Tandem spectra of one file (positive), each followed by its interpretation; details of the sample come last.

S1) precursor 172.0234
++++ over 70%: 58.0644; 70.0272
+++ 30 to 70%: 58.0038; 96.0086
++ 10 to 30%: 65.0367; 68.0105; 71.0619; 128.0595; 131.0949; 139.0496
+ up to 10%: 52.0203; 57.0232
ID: Best ion formula, uncertain: C6H6NO5+. (p = 0.57). Observed at 1.8 min.

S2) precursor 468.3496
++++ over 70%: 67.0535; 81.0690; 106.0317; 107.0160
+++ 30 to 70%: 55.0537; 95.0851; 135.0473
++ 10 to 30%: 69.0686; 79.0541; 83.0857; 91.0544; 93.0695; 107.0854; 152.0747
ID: Fragments with one fitting formula: 107.0854 C8H11+, 83.0857 C6H11+, 79.0541 C6H7+, 69.0686 C5H9+, 55.0537 C4H7+. Candidate ion formulas, none certain: C27H50NO3S+ (score 0.72, explains 97%). Top candidate: [M+H]+ of C27H49NO3S. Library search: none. Observed at 3.9 min.

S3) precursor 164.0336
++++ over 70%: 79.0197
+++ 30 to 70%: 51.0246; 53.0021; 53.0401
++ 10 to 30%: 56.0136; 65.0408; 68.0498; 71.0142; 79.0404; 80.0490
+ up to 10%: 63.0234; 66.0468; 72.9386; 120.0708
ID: Best ion formula, uncertain: C8H6NO3+. Some main peaks are unassigned, so the spectrum may be mixed. Observed at 1.6 min.

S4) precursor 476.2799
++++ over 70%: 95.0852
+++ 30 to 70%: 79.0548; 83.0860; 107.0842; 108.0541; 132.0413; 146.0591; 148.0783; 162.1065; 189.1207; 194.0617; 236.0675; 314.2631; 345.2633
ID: Fragments with one fitting formula: 83.0860 C6H11+, 79.0548 C6H7+. No confident formula. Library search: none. Observed at 3.8 min.

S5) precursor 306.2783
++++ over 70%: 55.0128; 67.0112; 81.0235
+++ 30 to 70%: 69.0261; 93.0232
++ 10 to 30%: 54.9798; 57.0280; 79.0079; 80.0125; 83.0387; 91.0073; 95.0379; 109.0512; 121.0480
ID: Best ion formula, uncertain: C20H36NO+. A better scan would help confirm this. Some main peaks are unassigned, so the spectrum may be mixed. Observed at 3.6 min.

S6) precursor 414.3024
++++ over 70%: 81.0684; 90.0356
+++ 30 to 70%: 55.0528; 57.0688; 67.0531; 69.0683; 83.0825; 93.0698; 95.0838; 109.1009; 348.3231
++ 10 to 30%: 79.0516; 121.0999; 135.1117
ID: Fragments with one fitting formula: 135.1117 C5H15N2O2+, 93.0698 C7H9+, 69.0683 C5H9+, 57.0688 C4H9+, 55.0528 C4H7+. No confident formula. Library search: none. Observed at 3.1 min.

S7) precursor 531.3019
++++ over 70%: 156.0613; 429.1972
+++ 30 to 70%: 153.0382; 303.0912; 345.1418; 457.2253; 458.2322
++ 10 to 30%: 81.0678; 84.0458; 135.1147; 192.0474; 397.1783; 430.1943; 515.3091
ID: Fragments with one fitting formula: 84.0458 C4H6NO+. No confident formula. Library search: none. Observed at 3.5 min.

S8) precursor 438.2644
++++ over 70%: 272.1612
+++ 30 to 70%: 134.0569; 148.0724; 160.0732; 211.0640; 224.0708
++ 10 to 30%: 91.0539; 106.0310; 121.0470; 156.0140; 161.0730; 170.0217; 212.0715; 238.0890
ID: No confident formula. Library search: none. Observed at 3.0 min.

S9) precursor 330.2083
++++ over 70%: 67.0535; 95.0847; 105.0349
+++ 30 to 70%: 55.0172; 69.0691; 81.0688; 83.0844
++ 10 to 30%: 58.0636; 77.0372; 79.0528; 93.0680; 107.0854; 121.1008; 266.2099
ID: Fragments with one fitting formula: 107.0854 C8H11+, 83.0844 C6H11+, 69.0691 C5H9+, 58.0636 C3H8N+, 55.0172 C3H3O+. Candidate ion formulas, none certain: C17H32NO3S+ (score 0.63, explains 89%); C20H28NO3+ (score 0.14, explains 85%). Top candidate: [M+H]+ of C17H31NO3S. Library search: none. Observed at 2.3 min.

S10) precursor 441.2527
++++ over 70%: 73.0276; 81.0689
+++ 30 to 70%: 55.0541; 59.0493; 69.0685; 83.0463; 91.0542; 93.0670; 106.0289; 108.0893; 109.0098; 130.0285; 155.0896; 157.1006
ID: Fragments with one fitting formula: 91.0542 C7H7+, 73.0276 C3H5O2+, 69.0685 C5H9+, 59.0493 C3H7O+, 55.0541 C4H7+. No confident formula. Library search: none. Observed at 3.9 min.

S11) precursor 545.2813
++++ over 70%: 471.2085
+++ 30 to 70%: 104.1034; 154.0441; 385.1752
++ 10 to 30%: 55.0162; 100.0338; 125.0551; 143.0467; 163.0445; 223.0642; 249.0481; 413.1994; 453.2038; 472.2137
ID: No confident formula. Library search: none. Observed at 3.0 min.

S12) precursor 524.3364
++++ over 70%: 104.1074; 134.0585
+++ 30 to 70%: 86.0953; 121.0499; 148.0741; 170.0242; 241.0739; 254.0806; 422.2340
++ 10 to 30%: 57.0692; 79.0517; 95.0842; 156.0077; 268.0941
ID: Fragments with one fitting formula: 104.1074 C5H14NO+, 86.0953 C5H12N+, 57.0692 C4H9+. No confident formula. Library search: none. Observed at 3.9 min.

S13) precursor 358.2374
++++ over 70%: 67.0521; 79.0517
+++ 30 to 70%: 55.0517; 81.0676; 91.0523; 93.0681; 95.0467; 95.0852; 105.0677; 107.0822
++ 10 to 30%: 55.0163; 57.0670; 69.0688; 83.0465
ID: Fragments with one fitting formula: 69.0688 C5H9+, 55.0163 C3H3O+. No confident formula. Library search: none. Observed at 3.4 min.

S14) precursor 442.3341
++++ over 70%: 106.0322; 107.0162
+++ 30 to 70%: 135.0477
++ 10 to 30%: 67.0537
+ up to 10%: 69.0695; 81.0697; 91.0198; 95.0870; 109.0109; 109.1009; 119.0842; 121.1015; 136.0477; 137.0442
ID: Fragments with one fitting formula: 81.0697 C6H9+, 69.0695 C5H9+. Candidate ion formulas, none certain: C25H48NO3S+ (score 0.55, explains 80%). Top candidate: [M+H]+ of C25H47NO3S. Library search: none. Observed at 3.6 min.

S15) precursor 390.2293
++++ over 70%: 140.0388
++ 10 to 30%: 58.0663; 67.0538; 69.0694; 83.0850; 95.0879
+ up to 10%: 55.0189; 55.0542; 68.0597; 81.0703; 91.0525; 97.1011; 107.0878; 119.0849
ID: Fragments with one fitting formula: 83.0850 C6H11+, 81.0703 C6H9+, 69.0694 C5H9+, 58.0663 C3H8N+, 55.0542 C4H7+. No confident formula. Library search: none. Observed at 2.5 min.

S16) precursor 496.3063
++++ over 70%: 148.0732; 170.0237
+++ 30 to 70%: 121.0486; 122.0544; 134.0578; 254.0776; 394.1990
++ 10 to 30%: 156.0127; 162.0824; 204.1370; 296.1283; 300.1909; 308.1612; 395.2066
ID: No confident formula. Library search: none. Observed at 3.7 min.

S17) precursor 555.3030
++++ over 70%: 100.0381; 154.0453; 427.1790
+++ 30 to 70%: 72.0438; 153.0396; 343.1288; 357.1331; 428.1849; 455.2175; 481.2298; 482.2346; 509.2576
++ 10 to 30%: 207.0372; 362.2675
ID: Fragments with one fitting formula: 72.0438 C3H6NO+. No confident formula. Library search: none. Observed at 3.6 min.

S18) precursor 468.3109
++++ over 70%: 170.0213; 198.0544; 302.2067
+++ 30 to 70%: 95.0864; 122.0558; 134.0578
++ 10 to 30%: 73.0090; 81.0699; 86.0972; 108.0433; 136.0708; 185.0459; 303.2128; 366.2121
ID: Fragments with one fitting formula: 95.0864 C7H11+, 86.0972 C5H12N+, 81.0699 C6H9+. No confident formula. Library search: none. Observed at 3.5 min.

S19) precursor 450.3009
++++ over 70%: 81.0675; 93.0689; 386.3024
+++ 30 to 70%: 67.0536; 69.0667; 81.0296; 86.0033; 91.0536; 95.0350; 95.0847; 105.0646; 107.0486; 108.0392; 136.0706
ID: Fragments with one fitting formula: 105.0646 C3H9N2O2+. No confident formula. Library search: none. Observed at 3.6 min.

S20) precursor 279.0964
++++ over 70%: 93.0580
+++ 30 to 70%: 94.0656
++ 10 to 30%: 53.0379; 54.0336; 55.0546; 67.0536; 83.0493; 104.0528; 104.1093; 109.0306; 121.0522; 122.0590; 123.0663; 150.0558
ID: Neutral losses: C5H7NO3 to 150.0558. Fragments with one fitting formula: 94.0656 C6H8N+, 55.0546 C4H7+, 54.0336 C3H4N+. No confident formula. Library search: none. Observed at 1.7 min.

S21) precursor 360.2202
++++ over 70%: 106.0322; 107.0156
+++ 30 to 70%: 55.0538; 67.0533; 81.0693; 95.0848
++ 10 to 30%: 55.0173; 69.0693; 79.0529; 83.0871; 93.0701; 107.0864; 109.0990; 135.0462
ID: Fragments with one fitting formula: 107.0864 C8H11+, 93.0701 C7H9+, 69.0693 C5H9+, 55.0538 C4H7+, 55.0173 C3H3O+. Candidate ion formulas, none certain: C18H34NO4S+ (score 0.45, explains 83%). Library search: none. Observed at 3.7 min.

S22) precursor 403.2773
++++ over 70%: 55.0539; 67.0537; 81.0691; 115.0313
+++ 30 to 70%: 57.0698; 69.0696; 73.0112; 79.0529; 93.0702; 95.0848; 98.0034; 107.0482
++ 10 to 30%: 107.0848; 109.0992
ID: Fragments with one fitting formula: 93.0702 C7H9+, 69.0696 C5H9+, 57.0698 C4H9+, 55.0539 C4H7+. No confident formula. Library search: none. Observed at 3.8 min.

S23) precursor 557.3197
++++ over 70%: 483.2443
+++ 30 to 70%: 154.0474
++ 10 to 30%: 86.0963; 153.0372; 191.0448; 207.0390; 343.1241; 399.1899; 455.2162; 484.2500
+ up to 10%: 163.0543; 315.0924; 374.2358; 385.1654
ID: Fragments with one fitting formula: 86.0963 C5H12N+. No confident formula. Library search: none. Observed at 3.7 min.

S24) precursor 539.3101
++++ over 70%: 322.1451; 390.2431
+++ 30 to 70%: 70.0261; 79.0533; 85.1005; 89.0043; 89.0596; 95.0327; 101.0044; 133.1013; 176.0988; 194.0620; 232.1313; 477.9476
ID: Fragments with one fitting formula: 133.1013 C10H13+, 89.0596 C4H9O2+, 85.1005 C6H13+. No confident formula. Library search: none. Observed at 3.9 min.

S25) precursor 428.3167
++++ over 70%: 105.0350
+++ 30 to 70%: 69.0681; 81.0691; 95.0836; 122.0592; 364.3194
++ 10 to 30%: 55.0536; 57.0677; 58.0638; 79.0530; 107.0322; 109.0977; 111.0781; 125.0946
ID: Fragments with one fitting formula: 58.0638 C3H8N+, 55.0536 C4H7+. No confident formula. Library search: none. Observed at 3.6 min.

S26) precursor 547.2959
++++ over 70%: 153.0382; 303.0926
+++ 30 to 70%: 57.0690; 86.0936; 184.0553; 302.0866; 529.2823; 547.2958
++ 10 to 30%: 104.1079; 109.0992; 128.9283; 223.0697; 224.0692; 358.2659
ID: Fragments with one fitting formula: 104.1079 C5H14NO+, 57.0690 C4H9+. No confident formula. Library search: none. Observed at 2.7 min.

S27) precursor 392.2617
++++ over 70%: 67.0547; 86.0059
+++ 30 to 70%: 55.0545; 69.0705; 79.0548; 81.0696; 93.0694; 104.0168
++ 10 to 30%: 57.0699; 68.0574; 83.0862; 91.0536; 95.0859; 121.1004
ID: Fragments with one fitting formula: 95.0859 C7H11+, 79.0548 C6H7+, 69.0705 C5H9+, 67.0547 C5H7+, 55.0545 C4H7+. Candidate ion formulas, none certain: C23H38NO2S+ (score 0.63, explains 93%). Top candidate: [M+H]+ of C23H37NO2S. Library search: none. Observed at 3.6 min.

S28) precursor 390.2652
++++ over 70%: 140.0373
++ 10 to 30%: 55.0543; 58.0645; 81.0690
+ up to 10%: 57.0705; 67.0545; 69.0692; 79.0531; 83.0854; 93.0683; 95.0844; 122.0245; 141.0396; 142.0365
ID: Likely formula C20H39NO4S ([M+H]+, ion C20H40NO4S+). (p = 0.79). Observed at 2.6 min.

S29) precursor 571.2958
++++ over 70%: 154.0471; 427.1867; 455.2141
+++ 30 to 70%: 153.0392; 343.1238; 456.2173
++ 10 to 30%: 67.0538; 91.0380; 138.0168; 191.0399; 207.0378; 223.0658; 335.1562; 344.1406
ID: Fragments with one fitting formula: 91.0380 C3H7O3+. No confident formula. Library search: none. Observed at 2.9 min.

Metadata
Study organism: Marine sponges, algae and tunicates
Study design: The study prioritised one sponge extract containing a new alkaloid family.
Sample: material: marine sponge n-BuOH extract; method: UPLC-QTOF MS/MS, Agilent 6545; extract: n-BuOH partition of EtOH extract
Study: Marine Specimens Lab
